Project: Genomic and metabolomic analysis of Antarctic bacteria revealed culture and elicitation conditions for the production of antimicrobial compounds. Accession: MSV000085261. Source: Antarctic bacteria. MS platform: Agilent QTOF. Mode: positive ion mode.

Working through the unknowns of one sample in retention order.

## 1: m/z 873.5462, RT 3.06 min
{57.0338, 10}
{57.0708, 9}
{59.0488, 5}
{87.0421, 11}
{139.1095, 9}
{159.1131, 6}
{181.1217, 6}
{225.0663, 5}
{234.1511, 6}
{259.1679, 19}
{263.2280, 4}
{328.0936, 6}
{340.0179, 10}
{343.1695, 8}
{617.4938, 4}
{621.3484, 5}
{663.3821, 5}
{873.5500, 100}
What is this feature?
Low-mass fragments fit 59.0488 C3H7O+, 57.0708 C4H9+, 57.0338 C3H5O+.

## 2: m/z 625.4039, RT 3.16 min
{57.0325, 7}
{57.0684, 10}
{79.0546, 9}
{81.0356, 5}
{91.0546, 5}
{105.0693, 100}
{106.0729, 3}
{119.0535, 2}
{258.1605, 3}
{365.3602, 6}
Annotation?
Low-mass fragments fit 79.0546 C6H7+, 57.0684 C4H9+, 57.0325 C3H5O+.

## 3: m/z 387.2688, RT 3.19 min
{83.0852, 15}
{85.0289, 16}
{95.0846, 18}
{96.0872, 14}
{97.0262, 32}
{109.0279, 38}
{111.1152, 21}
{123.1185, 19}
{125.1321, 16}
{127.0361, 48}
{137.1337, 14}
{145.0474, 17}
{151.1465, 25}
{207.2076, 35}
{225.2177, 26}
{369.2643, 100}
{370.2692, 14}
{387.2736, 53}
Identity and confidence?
Tentative composition C21H39O6+.
Peaks: 83.0852 C6H11+; 85.0289 C4H5O2+; 95.0846 C7H11+; 109.0279 C6H5O2+; 111.1152 C8H15+; 125.1321 C9H17+; 151.1465 C11H19+; 369.2643 C21H37O5+ loss of H2O; 387.2736 precursor

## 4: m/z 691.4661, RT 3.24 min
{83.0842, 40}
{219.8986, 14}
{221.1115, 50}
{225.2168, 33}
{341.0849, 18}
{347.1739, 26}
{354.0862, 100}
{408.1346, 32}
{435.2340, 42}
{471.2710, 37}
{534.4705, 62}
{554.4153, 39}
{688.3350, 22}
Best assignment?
Tentative composition C40H65O9+. What was isolated is the M+2 isotope of that ion.

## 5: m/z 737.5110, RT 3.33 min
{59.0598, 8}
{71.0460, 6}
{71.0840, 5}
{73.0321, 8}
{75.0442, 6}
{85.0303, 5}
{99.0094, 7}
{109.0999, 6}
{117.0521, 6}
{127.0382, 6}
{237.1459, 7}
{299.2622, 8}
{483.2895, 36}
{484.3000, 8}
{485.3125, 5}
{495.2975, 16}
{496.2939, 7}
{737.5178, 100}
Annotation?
Low-mass fragments fit 75.0442 C3H7O2+, 71.0840 C5H11+, 59.0598 C2H7N2+.

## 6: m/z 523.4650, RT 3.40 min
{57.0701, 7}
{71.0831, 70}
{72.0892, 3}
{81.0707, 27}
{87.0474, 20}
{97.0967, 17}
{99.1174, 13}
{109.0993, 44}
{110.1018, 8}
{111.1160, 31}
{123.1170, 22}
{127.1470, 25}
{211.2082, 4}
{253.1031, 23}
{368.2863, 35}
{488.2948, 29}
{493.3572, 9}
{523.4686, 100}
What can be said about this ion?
Tentative composition C33H63O4+. A better scan would help confirm this.

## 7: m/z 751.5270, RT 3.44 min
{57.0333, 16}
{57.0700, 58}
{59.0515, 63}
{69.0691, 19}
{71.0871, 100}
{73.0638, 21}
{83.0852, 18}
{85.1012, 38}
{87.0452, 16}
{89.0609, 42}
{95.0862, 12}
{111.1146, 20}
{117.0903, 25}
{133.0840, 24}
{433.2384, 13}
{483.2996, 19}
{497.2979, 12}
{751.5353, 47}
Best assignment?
Low-mass fragments fit 95.0862 C7H11+, 89.0609 C4H9O2+, 87.0452 C4H7O2+, 85.1012 C6H13+, 83.0852 C6H11+, 69.0691 C5H9+, 57.0700 C4H9+, 57.0333 C3H5O+. Possible markers: 89.0609 (polyethylene glycol unit).
